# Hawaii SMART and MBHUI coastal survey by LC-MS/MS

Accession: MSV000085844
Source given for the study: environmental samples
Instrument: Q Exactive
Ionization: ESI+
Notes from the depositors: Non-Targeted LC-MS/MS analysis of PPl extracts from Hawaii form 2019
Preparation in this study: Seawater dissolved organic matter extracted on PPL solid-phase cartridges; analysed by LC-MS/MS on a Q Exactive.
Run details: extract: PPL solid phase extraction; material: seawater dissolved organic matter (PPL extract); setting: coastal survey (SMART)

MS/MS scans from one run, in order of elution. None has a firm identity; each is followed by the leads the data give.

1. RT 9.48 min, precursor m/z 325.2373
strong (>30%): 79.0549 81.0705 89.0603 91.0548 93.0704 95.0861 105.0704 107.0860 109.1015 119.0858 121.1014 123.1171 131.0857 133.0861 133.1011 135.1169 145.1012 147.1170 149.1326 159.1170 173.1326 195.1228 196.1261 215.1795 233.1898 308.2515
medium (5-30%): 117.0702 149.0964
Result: Probably MG 16:3, C19H32O4, as [M+H]+.
Peak assignments: m/z 233.1898 C16H25O+ loss of C3H8O3 | m/z 215.1795 C16H23+ | m/z 173.1326 C13H17+ | m/z 159.1170 C12H15+ | m/z 149.1326 C11H17+ | m/z 149.0964 C10H13O+ | m/z 147.1170 C11H15+ | m/z 145.1012 C11H13+ | m/z 135.1169 C10H15+ | m/z 133.1011 C10H13+ | m/z 131.0857 C10H11+ | m/z 123.1171 C9H15+ | m/z 121.1014 C9H13+ | m/z 119.0858 C9H11+ | m/z 117.0702 C9H9+ | m/z 109.1015 C8H13+ | m/z 107.0860 C8H11+ | m/z 105.0704 C8H9+ | m/z 95.0861 C7H11+ | m/z 93.0704 C7H9+ | m/z 91.0548 C7H7+ | m/z 81.0705 C6H9+ | m/z 79.0549 C6H7+

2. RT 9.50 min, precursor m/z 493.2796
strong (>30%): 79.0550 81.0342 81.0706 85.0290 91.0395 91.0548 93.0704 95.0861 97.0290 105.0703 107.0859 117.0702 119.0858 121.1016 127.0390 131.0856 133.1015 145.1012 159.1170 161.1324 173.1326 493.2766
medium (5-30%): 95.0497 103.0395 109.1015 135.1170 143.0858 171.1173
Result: Low-mass fragments fit 173.1326 C13H17+, 171.1173 C13H15+, 161.1324 C12H17+, 159.1170 C12H15+, 145.1012 C11H13+, 143.0858 C11H11+, 135.1170 C10H15+, 133.1015 C10H13+, 131.0856 C10H11+, 127.0390 C6H7O3+, 121.1016 C9H13+, 119.0858 C9H11+, 117.0702 C9H9+, 109.1015 C8H13+, 107.0859 C8H11+, 105.0703 C8H9+, 103.0395 C4H7O3+, 97.0290 C5H5O2+, 95.0861 C7H11+, 95.0497 C6H7O+, 93.0704 C7H9+, 91.0548 C7H7+, 91.0395 C3H7O3+, 85.0290 C4H5O2+, 81.0706 C6H9+, 81.0342 C5H5O+, 79.0550 C6H7+. Commonly read as 91.0548 (benzyl or tropylium), though other structures fit. Formula: undetermined. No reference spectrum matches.

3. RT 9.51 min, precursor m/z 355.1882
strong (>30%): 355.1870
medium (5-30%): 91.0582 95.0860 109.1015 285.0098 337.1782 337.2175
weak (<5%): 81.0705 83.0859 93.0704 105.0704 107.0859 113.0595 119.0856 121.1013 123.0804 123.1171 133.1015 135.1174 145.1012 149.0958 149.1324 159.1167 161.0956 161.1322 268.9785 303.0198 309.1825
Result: C20H28NaO4+; most likely C20H28O4 as [M+Na]+. No structure assigned.
Peak assignments: m/z 355.1870 C20H28NaO4+ precursor | m/z 337.1782 C20H26NaO3+ loss of H2O | m/z 309.1825 C19H26NaO2+ loss of CH2O2 | m/z 161.1322 C12H17+ | m/z 161.0956 C11H13O+ | m/z 159.1167 C12H15+ | m/z 149.1324 C11H17+ | m/z 149.0958 C10H13O+ | m/z 145.1012 C11H13+ | m/z 135.1174 C10H15+ | m/z 133.1015 C10H13+ | m/z 123.1171 C9H15+ | m/z 123.0804 C8H11O+ | m/z 121.1013 C9H13+ | m/z 119.0856 C9H11+ | m/z 113.0595 C6H9O2+ | m/z 109.1015 C8H13+ | m/z 107.0859 C8H11+ | m/z 105.0704 C8H9+ | m/z 95.0860 C7H11+ | m/z 93.0704 C7H9+ | m/z 83.0859 C6H11+ | m/z 81.0705 C6H9+

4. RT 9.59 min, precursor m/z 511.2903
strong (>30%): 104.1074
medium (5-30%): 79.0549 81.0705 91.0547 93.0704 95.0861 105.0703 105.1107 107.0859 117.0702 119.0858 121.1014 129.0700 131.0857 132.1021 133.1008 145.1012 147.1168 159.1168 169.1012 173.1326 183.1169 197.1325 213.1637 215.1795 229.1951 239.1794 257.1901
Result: Ion formula C27H43O9+; adduct and structure open. This ion alone may not settle the call.
Peak assignments: m/z 257.1901 C18H25O+ | m/z 239.1794 C18H23+ | m/z 229.1951 C17H25+ | m/z 215.1795 C16H23+ | m/z 213.1637 C16H21+ | m/z 197.1325 C15H17+ | m/z 183.1169 C14H15+ | m/z 173.1326 C13H17+ | m/z 169.1012 C13H13+ | m/z 159.1168 C12H15+ | m/z 147.1168 C11H15+ | m/z 145.1012 C11H13+ | m/z 133.1008 C10H13+ | m/z 131.0857 C10H11+ | m/z 129.0700 C10H9+ | m/z 121.1014 C9H13+ | m/z 119.0858 C9H11+ | m/z 117.0702 C9H9+ | m/z 107.0859 C8H11+ | m/z 105.0703 C8H9+ | m/z 95.0861 C7H11+ | m/z 93.0704 C7H9+ | m/z 91.0547 C7H7+ | m/z 81.0705 C6H9+ | m/z 79.0549 C6H7+

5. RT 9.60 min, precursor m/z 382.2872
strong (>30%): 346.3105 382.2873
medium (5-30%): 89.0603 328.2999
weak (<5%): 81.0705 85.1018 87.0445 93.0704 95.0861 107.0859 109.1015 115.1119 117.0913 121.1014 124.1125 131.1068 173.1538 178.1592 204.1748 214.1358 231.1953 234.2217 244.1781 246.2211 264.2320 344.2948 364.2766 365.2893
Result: Mass differences fit HCl to 346.3105. Low-mass fragments fit 173.1538 C10H21O2+, 131.1068 C7H15O2+, 89.0603 C4H9O2+, 85.1018 C6H13+. Commonly read as 89.0603 (polyethylene glycol unit), though other structures fit. Formula: undetermined. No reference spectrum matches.

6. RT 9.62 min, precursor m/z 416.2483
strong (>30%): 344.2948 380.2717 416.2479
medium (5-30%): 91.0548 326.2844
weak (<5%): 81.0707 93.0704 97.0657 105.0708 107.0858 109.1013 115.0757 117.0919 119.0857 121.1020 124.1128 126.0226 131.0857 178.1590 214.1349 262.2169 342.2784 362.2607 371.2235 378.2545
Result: Mass differences fit HCl to 380.2717. Low-mass fragments fit 91.0548 C7H7+. Commonly read as 91.0548 (benzyl or tropylium), though other structures fit. Formula: undetermined. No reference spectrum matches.

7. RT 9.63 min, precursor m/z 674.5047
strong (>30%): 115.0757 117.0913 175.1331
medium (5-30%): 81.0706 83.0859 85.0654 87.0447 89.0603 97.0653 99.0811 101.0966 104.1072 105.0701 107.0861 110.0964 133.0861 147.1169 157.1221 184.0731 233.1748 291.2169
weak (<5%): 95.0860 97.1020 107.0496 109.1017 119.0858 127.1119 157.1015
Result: Likely PPG (11), CC(O)COC(C)COC(C)COC(C)COC(C)COC(C)COC(C)COC(C)COC(C)COC(C)COC(C)CO or a close isomer (C33H68O12, [M+NH4]+).
Peak assignments: m/z 291.2169 C15H31O5+ | m/z 233.1748 C12H25O4+ | m/z 184.0731 C9H12O4+• | m/z 175.1331 C9H19O3+ | m/z 157.1221 C9H17O2+ | m/z 157.1015 C12H13+ | m/z 147.1169 C11H15+ | m/z 133.0861 C6H13O3+ | m/z 127.1119 C8H15O+ | m/z 119.0858 C9H11+ | m/z 117.0913 C6H13O2+ | m/z 115.0757 C6H11O2+ | m/z 109.1017 C8H13+ | m/z 107.0861 C8H11+ | m/z 107.0496 C7H7O+ | m/z 105.0701 C8H9+ | m/z 101.0966 C6H13O+ | m/z 99.0811 C6H11O+ | m/z 97.1020 C7H13+ | m/z 97.0653 C6H9O+ | m/z 95.0860 C7H11+ | m/z 89.0603 C4H9O2+ | m/z 87.0447 C4H7O2+ | m/z 85.0654 C5H9O+ | m/z 83.0859 C6H11+ | m/z 81.0706 C6H9+
Possible structures for C33H68O12 [M+NH4]+ (probability): PPG (11), CC(O)COC(C)COC(C)COC(C)COC(C)COC(C)COC(C)COC(C)COC(C)COC(C)COC(C)CO, p=0.41 | other, p=0.59

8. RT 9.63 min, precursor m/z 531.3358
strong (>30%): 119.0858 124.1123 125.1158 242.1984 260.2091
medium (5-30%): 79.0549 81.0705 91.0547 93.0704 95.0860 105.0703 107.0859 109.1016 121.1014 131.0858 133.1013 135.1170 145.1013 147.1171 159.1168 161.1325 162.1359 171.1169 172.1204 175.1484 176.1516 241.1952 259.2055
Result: Ion formula C27H48NO9+; adduct and structure open. The selected precursor is its M+1 isotope peak.

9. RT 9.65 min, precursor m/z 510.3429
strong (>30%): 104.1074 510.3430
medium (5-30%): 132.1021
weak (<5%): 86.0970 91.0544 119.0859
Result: Likely LDGCC 18:4, CCC=CCC=CCC=CCC=CCCCCC(=O)OCC(O)COC(OCC[N+](C)(C)C)C(=O)[O-] or a close isomer (C28H47NO7, [M+H]+). Likely class: Fatty Acyls.
Peak assignments: m/z 510.3430 C28H48NO7+ precursor | m/z 132.1021 C6H14NO2+ | m/z 104.1074 C5H14NO+ | m/z 86.0970 C5H12N+
Possible structures for C28H47NO7 [M+H]+ (probability): LDGCC 18:4, CCC=CCC=CCC=CCC=CCCCCC(=O)OCC(O)COC(OCC[N+](C)(C)C)C(=O)[O-], p=0.78 | other, p=0.22

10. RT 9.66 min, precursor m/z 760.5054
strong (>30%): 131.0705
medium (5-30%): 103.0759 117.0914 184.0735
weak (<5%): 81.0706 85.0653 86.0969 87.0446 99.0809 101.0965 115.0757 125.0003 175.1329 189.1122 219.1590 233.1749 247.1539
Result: C36H74NO15+; most likely C36H70O15 as [M+NH4]+. No structure assigned. A better scan would help confirm this.
Peak assignments: m/z 189.1122 C9H17O4+ | m/z 184.0735 C9H12O4+• | m/z 131.0705 C6H11O3+ | m/z 117.0914 C6H13O2+ | m/z 103.0759 C5H11O2+

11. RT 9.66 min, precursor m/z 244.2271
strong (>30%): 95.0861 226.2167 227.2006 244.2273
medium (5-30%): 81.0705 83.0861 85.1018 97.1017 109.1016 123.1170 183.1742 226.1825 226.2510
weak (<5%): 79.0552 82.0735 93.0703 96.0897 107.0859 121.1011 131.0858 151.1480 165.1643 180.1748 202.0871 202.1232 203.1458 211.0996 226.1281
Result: Tentatively N-lauroylethanolamine, CCCCCCCCCCCC(=O)NCCO or a related isomer (C14H29NO2, [M+H]+). Likely class: Organonitrogen compounds.
Peak assignments: m/z 244.2273 C14H30NO2+ precursor | m/z 227.2006 C14H27O2+ loss of NH3 | m/z 226.2167 C14H28NO+ loss of H2O | m/z 183.1742 C12H23O+ loss of C2H7NO | m/z 123.1170 C9H15+ | m/z 109.1016 C8H13+ | m/z 97.1017 C7H13+ | m/z 95.0861 C7H11+ | m/z 85.1018 C6H13+ | m/z 83.0861 C6H11+ | m/z 81.0705 C6H9+
Possible structures for C14H29NO2 [M+H]+ (probability): N-lauroylethanolamine, CCCCCCCCCCCC(=O)NCCO, p=0.51 | N-(3-hydroxypropyl)undecanamide, CCCCCCCCCCC(=O)NCCCO, p=0.11 | 2-aminoethyl dodecanoate, CCCCCCCCCCCC(=O)OCCN, p=0.05 | other, p=0.33

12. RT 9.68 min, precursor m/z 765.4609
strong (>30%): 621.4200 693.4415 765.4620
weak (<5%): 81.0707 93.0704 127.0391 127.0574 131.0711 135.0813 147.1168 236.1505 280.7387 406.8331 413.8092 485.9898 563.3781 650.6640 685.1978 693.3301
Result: C36H70NaO15+; most likely C36H70O15 as [M+Na]+. No structure assigned. This ion alone may not settle the call.
Peak assignments: m/z 765.4620 C36H70NaO15+ precursor | m/z 621.4200 C30H62NaO11+ | m/z 563.3781 C27H56NaO10+ | m/z 135.0813 C9H11O+ | m/z 131.0711 C6H11O3+ | m/z 93.0704 C7H9+ | m/z 81.0707 C6H9+

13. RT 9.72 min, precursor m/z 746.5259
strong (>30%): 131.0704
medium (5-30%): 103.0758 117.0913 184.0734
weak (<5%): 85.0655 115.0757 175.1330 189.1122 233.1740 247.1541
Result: C36H76NO14+; most likely C36H72O14 as [M+NH4]+. No structure assigned.
Peak assignments: m/z 175.1330 C9H19O3+ | m/z 131.0704 C6H11O3+ | m/z 117.0913 C6H13O2+ | m/z 103.0758 C5H11O2+
Possible structures for C36H72O14 [M+NH4]+ (probability): CC(O)COC(C)COC(C)COC(C)COC(C)COC(C)COC(C)COC(C)COC(C)COC(C)COC(C)COC(C)C(=O)O (in silico), p=0.10 | CC(O)COC(C)COC(C)COC(C)COC(C)COC(C)COC(C)COC(C)COC(C)COC(C)COC(C)COCCC(=O)O, p=0.05 | other, p=0.85

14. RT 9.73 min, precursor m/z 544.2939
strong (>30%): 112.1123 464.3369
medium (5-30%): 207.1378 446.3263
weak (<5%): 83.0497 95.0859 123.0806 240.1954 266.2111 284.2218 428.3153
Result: Tentative composition C27H46NO8S+.
Peak assignments: m/z 464.3369 C27H46NO5+ loss of SO3 | m/z 446.3263 C27H44NO4+ loss of H2O4S | m/z 207.1378 C13H19O2+ | m/z 112.1123 C7H14N+

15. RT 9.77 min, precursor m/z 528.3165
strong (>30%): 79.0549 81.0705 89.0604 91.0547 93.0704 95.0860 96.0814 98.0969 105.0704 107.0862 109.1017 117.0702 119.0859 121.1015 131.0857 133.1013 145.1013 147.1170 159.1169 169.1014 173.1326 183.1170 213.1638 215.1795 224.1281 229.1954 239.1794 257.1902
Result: Tentative composition C27H46NO9+.
Peak assignments: m/z 257.1902 C18H25O+ | m/z 239.1794 C18H23+ | m/z 229.1954 C17H25+ | m/z 224.1281 C12H18NO3+ | m/z 215.1795 C16H23+ | m/z 213.1638 C16H21+ | m/z 183.1170 C14H15+ | m/z 173.1326 C13H17+ | m/z 169.1014 C13H13+ | m/z 159.1169 C12H15+ | m/z 147.1170 C11H15+ | m/z 145.1013 C11H13+ | m/z 133.1013 C10H13+ | m/z 131.0857 C10H11+ | m/z 121.1015 C9H13+ | m/z 119.0859 C9H11+ | m/z 117.0702 C9H9+ | m/z 109.1017 C8H13+ | m/z 107.0862 C8H11+ | m/z 105.0704 C8H9+ | m/z 95.0860 C7H11+ | m/z 93.0704 C7H9+ | m/z 91.0547 C7H7+ | m/z 89.0604 C4H9O2+ | m/z 81.0705 C6H9+ | m/z 79.0549 C6H7+
